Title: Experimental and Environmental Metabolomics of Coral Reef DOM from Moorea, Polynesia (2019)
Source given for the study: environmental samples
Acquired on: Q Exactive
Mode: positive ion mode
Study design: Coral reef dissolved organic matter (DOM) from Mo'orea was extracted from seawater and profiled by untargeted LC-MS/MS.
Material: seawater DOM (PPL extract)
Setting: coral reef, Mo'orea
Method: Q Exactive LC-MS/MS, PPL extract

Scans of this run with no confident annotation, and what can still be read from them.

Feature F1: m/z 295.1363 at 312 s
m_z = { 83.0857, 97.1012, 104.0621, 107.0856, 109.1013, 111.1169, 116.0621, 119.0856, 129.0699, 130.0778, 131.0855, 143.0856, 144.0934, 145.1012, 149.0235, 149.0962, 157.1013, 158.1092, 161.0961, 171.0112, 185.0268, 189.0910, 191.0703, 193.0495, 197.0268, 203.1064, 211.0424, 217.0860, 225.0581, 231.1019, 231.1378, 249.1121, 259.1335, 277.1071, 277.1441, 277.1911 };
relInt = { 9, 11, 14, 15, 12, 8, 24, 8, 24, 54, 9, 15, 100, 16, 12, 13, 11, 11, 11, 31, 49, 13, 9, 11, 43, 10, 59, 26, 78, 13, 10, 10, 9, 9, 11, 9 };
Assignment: Ion formula probably C16H23O3S+. Another ion of the same compound would help confirm this. Confidence 0.75.
Annotated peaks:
- 259.1335 C16H19O3+ loss of H4S
- 231.1378 C15H19O2+ loss of CH4OS
- 231.1019 C14H15O3+ loss of C2H8S
- 225.0581 C11H13O3S+ loss of C5H10
- 217.0860 C13H13O3+ loss of C3H10S
- 211.0424 C10H11O3S+ loss of C6H12
- 203.1064 C13H15O2+ loss of C3H8OS
- 197.0268 C9H9O3S+ loss of C7H14
- 191.0703 C11H11O3+ loss of C5H12S
- 189.0910 C12H13O2+ loss of C4H10OS
- 185.0268 C8H9O3S+ loss of C8H14
- 171.0112 C7H7O3S+ loss of C9H16
- 161.0961 C11H13O+ loss of C5H10O2S
- 158.1092 C12H14+•
- 157.1013 C12H13+ loss of C4H10O3S
- 149.0962 C10H13O+ loss of C6H10O2S
- 149.0235 C8H5O3+ loss of C8H18S
- 145.1012 C11H13+ loss of C5H10O3S
- 144.0934 C11H12+•
- 143.0856 C11H11+ loss of C5H12O3S
- 131.0855 C10H11+ loss of C6H12O3S
- 130.0778 C10H10+•
- 129.0699 C10H9+ loss of C6H14O3S
- 119.0856 C9H11+ loss of C7H12O3S
- 116.0621 C9H8+•
- 111.1169 C8H15+ loss of C8H8O3S
- 109.1013 C8H13+ loss of C8H10O3S
- 107.0856 C8H11+ loss of C8H12O3S
- 104.0621 C8H8+•
- 97.1012 C7H13+ loss of C9H10O3S
- 83.0857 C6H11+

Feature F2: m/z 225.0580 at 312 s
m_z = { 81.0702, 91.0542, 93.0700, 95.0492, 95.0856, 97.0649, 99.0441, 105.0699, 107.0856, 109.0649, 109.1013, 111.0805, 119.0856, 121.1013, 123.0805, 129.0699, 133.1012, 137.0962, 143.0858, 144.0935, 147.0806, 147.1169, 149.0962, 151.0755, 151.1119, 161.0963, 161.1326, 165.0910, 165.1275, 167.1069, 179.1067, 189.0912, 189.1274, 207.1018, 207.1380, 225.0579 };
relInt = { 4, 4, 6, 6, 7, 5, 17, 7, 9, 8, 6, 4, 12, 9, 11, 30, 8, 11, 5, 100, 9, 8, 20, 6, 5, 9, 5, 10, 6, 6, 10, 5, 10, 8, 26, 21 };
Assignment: Candidate ion formulas, none certain: C11H13O3S+ (score 0.67, explains 77%). If C11H13O3S+: assigned ions: 165.0910 C10H13O2+, 161.0963 C11H13O+, 151.0755 C9H11O2+, 149.0962 C10H13O+, 147.0806 C10H11O+, 143.0858 C11H11+, 137.0962 C9H13O+, 133.1012 C10H13+, 129.0699 C10H9+, 123.0805 C8H11O+, 121.1013 C9H13+, 119.0856 C9H11+, 111.0805 C7H11O+, 109.1013 C8H13+, 109.0649 C7H9O+, 107.0856 C8H11+, 105.0699 C8H9+, 99.0441 C5H7O2+, 97.0649 C6H9O+, 95.0856 C7H11+, 95.0492 C6H7O+, 93.0700 C7H9+, 91.0542 C7H7+, 81.0702 C6H9+.

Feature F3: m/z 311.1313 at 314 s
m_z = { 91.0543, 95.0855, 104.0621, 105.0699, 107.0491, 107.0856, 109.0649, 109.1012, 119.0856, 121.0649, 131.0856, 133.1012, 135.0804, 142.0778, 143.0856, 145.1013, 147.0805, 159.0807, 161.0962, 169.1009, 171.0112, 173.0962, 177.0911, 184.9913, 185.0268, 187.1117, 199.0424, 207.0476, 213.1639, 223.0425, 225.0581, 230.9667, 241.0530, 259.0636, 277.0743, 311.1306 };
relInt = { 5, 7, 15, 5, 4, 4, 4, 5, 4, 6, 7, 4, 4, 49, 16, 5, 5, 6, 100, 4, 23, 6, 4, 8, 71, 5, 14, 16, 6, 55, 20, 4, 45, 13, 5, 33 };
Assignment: Ion formula probably C16H23O4S+. Confidence 0.65.
Annotated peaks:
- 311.1306 C16H23O4S+ precursor
- 241.0530 C11H13O4S+ loss of C5H10
- 225.0581 C11H13O3S+ loss of C5H10O
- 223.0425 C11H11O3S+ loss of C5H12O
- 213.1639 C16H21+ loss of H2O4S
- 207.0476 C11H11O2S+ loss of C5H12O2
- 199.0424 C9H11O3S+ loss of C7H12O
- 187.1117 C13H15O+ loss of C3H8O3S
- 185.0268 C8H9O3S+ loss of C8H14O
- 184.9913 C7H5O4S+ loss of C9H18
- 177.0911 C11H13O2+ loss of C5H10O2S
- 173.0962 C12H13O+ loss of C4H10O3S
- 171.0112 C7H7O3S+ loss of C9H16O
- 169.1009 C13H13+ loss of C3H10O4S
- 161.0962 C11H13O+ loss of C5H10O3S
- 159.0807 C11H11O+ loss of C5H12O3S
- 147.0805 C10H11O+ loss of C6H12O3S
- 145.1013 C11H13+ loss of C5H10O4S
- 143.0856 C11H11+ loss of C5H12O4S
- 142.0778 C11H10+•
- 135.0804 C9H11O+ loss of C7H12O3S
- 131.0856 C10H11+ loss of C6H12O4S
- 121.0649 C8H9O+ loss of C8H14O3S
- 109.1012 C8H13+
- 105.0699 C8H9+
- 104.0621 C8H8+•
- 95.0855 C7H11+
- 91.0543 C7H7+

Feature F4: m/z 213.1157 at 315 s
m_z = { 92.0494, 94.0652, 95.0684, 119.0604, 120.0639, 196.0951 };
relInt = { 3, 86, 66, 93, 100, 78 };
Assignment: Fragments with one fitting formula: 94.0652 C6H8N+.

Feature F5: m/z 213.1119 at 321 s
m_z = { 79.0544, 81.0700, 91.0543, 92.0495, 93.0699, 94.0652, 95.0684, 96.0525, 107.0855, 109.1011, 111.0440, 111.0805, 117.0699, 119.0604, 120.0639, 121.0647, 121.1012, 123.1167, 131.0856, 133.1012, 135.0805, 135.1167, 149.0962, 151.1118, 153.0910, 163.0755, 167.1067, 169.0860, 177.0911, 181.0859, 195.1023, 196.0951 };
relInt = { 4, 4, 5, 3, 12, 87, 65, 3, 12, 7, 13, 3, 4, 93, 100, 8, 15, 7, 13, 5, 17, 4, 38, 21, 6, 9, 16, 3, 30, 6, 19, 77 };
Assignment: Mass differences fit H2O to 195.1023, 2 H2O to 177.0911, CH2O2 to 167.1067, CH2O2 + H2O to 149.0962. Fragments with one fitting formula: 167.1067 C10H15O2+, 153.0910 C9H13O2+, 151.1118 C10H15O+, 149.0962 C10H13O+, 135.0805 C9H11O+, 133.1012 C10H13+, 123.1167 C9H15+, 121.1012 C9H13+, 119.0604 C7H7N2+, 111.0440 C6H7O2+, 109.1011 C8H13+, 107.0855 C8H11+, 94.0652 C6H8N+, 93.0699 C7H9+.

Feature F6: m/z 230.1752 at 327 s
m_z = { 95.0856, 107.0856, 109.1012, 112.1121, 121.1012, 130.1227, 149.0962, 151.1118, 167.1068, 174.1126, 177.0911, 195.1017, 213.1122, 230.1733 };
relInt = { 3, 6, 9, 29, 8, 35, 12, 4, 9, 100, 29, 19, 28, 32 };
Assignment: Likely Icaridin, CCC(C)OC(=O)N1CCCCC1CCO (C12H23NO3, [M+H]+). Likely class: Piperidines. Confidence 0.78.
Annotated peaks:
- 230.1733 C12H24NO3+ precursor
- 174.1126 C8H16NO3+ (piece *OC(=O)N1CCCCC1CCO)
- 167.1068 C10H15O2+ loss of C2H9NO
- 149.0962 C10H13O+ loss of C2H11NO2
- 130.1227 C7H16NO+ (piece *N1CCCCC1CCO)
- 121.1012 C9H13+ loss of C3H11NO3
- 112.1121 C7H14N+ loss of C5H10O3
- 109.1012 C8H13+ loss of C4H11NO3
- 107.0856 C8H11+ loss of C4H13NO3
Ranked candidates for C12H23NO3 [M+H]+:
- Icaridin, CCC(C)OC(=O)N1CCCCC1CCO, p=78%
- not listed, p=22%

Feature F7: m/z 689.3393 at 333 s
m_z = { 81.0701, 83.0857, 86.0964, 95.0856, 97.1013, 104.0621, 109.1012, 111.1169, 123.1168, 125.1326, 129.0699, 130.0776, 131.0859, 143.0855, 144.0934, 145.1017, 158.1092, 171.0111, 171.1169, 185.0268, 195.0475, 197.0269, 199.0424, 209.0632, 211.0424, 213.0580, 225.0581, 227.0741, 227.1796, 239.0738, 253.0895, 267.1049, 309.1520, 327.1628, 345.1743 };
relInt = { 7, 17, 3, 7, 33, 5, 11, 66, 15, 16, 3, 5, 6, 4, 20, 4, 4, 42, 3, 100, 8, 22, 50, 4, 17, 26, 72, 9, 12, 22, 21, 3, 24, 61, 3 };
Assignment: Ion formula probably C34H57O10S2+. Another ion of the same compound would help confirm this. Confidence 0.83.
Annotated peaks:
- 327.1628 C17H27O4S+
- 309.1520 C17H25O3S+
- 253.0895 C13H17O3S+
- 239.0738 C12H15O3S+
- 227.1796 C17H23+
- 227.0741 C11H15O3S+
- 225.0581 C11H13O3S+
- 213.0580 C10H13O3S+
- 211.0424 C10H11O3S+
- 199.0424 C9H11O3S+
- 197.0269 C9H9O3S+
- 195.0475 C10H11O2S+
- 185.0268 C8H9O3S+
- 171.0111 C7H7O3S+
- 145.1017 C11H13+
- 144.0934 C11H12+•
- 131.0859 C10H11+
- 125.1326 C9H17+
- 123.1168 C9H15+
- 111.1169 C8H15+
- 109.1012 C8H13+
- 97.1013 C7H13+
- 95.0856 C7H11+
- 83.0857 C6H11+
- 81.0701 C6H9+

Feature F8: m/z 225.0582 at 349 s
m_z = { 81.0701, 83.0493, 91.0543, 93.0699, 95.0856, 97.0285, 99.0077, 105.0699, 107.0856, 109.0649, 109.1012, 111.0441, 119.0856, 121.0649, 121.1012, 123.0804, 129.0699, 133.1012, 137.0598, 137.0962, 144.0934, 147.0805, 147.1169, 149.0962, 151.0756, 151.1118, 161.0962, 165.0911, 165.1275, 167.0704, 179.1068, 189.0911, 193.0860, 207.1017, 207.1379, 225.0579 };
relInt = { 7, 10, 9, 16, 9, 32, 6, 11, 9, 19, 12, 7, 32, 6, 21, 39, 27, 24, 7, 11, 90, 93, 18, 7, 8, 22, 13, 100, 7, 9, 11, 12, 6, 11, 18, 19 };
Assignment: Candidate ion formulas, none certain: C11H13O3S+ (score 0.65, explains 81%). If C11H13O3S+: assigned ions: 193.0860 C11H13O3+, 167.0704 C9H11O3+, 165.0911 C10H13O2+, 161.0962 C11H13O+, 151.0756 C9H11O2+, 149.0962 C10H13O+, 147.0805 C10H11O+, 137.0962 C9H13O+, 137.0598 C8H9O2+, 133.1012 C10H13+, 129.0699 C10H9+, 123.0804 C8H11O+, 121.1012 C9H13+, 121.0649 C8H9O+, 119.0856 C9H11+, 111.0441 C6H7O2+, 109.1012 C8H13+, 109.0649 C7H9O+, 107.0856 C8H11+, 105.0699 C8H9+, 99.0077 C4H3O3+, 97.0285 C5H5O2+, 95.0856 C7H11+, 93.0699 C7H9+, 91.0543 C7H7+, 83.0493 C5H7O+, 81.0701 C6H9+.
